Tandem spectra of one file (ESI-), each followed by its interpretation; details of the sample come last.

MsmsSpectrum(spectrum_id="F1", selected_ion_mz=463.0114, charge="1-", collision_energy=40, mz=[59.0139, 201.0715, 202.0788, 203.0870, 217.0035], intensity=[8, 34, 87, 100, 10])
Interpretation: Ranked ion formulas (unconfirmed): C17H12N4O8PS- (score 0.08, explains 82%). Fragments with one fitting formula: 59.0139 C2H3O2-. Retention time: 2.9 min.

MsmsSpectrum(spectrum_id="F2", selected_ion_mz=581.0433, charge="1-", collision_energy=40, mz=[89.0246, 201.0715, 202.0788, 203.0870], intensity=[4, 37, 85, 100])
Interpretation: Ranked ion formulas (unconfirmed): C23H17O18- (score 0.33, explains 73%). Retention time: 2.9 min.

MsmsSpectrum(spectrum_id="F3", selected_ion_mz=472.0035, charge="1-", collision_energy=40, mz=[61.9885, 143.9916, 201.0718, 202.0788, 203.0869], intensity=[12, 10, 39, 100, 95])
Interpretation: Probably not a sample metabolite as such: copper adduct ion, CuC14H16N3O10Na-. (p = 0.63). Retention time: 2.9 min.

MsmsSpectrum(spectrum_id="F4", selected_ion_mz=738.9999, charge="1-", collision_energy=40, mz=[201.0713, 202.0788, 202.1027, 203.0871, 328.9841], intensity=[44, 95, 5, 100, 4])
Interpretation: Ranked ion formulas (unconfirmed): C22H21N4O19P2S- (score 0.14, explains 96%). Retention time: 2.9 min.

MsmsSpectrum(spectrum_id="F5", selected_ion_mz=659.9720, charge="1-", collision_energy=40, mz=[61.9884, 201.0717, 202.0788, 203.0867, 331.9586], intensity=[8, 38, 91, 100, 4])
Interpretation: Ranked ion formulas (unconfirmed): C18H15NO24P- (score 0.39, explains 90%). Retention time: 2.9 min.

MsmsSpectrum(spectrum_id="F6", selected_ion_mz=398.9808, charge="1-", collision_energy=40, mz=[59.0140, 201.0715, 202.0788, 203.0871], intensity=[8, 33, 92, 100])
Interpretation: Probably not a sample metabolite as such: copper adduct ion, CuC12H16O9S-. (p = 0.55). Retention time: 2.9 min.

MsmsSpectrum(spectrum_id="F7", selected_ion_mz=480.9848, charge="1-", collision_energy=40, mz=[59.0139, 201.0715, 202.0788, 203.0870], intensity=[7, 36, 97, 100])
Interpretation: Probably not a sample metabolite as such: copper adduct ion, CuC16H17NO10Cl-. (p = 0.62). Retention time: 3.0 min.

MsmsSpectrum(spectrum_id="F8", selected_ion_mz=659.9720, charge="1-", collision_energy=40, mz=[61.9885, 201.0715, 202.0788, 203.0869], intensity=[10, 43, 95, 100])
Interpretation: Ranked ion formulas (unconfirmed): C18H15NO24P- (score 0.51, explains 91%). Retention time: 3.0 min.

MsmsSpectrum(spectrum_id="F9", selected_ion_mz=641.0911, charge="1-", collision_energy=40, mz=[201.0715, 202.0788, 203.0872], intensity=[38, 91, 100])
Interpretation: Ranked ion formulas (unconfirmed): C26H26O17P- (score 0.87, explains 88%). If right, neutral C26H27O17P, [M-H]-. Retention time: 3.0 min.

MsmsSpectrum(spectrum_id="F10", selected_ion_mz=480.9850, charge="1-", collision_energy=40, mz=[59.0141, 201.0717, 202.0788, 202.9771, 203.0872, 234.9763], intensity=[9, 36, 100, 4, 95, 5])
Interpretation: Probably not a sample metabolite as such: copper adduct ion, CuC16H17NO10Cl-. (p = 0.62). Retention time: 3.0 min.

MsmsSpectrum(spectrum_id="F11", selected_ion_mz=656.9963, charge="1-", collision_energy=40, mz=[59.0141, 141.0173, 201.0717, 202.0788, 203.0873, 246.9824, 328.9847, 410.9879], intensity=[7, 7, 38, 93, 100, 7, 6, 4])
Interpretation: Ranked ion formulas (unconfirmed): C22H13N2O22- (score 0.56, explains 90%). Fragments with one fitting formula: 59.0141 C2H3O2-. Retention time: 3.1 min.

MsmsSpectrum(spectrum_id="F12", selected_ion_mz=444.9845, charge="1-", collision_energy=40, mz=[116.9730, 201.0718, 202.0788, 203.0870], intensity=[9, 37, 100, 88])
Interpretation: Ranked ion formulas (unconfirmed): C21H15BrClO4- (score 0.17, explains 77%). Retention time: 3.1 min.

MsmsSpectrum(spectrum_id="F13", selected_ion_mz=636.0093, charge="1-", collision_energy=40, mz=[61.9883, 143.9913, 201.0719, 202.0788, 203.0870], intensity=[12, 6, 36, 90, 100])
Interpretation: Ranked ion formulas (unconfirmed): C17H19NO23P- (score 0.55, explains 100%). Retention time: 3.1 min.

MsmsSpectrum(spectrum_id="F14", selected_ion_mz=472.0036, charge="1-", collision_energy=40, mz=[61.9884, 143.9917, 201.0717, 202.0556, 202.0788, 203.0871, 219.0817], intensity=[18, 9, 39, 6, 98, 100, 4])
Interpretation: Probably not a sample metabolite as such: copper adduct ion, CuC14H16N3O10Na-. (p = 0.63). Retention time: 3.1 min.

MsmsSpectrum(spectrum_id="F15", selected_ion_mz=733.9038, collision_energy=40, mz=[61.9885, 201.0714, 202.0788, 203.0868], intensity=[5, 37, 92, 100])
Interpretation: Ranked ion formulas (unconfirmed): C19H11BrF2N3O21- (score 0.19, explains 95%). Retention time: 3.1 min.

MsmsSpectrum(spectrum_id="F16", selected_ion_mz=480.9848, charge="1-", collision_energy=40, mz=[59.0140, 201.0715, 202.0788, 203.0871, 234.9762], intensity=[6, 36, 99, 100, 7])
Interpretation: Probably not a sample metabolite as such: copper adduct ion, CuC16H17NO10Cl-. (p = 0.62). Retention time: 3.1 min.

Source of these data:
Mass spectrometer: Thermo Orbitrap Exploris 120
Method: QC scan range m/z 390-1050
Run type: pooled QC
This injection: material: Colon; chromatography: HILIC; Atlantis Premier BEH Z-HILIC Column (2.1 × 100 mm, 1.7 μm)
Project: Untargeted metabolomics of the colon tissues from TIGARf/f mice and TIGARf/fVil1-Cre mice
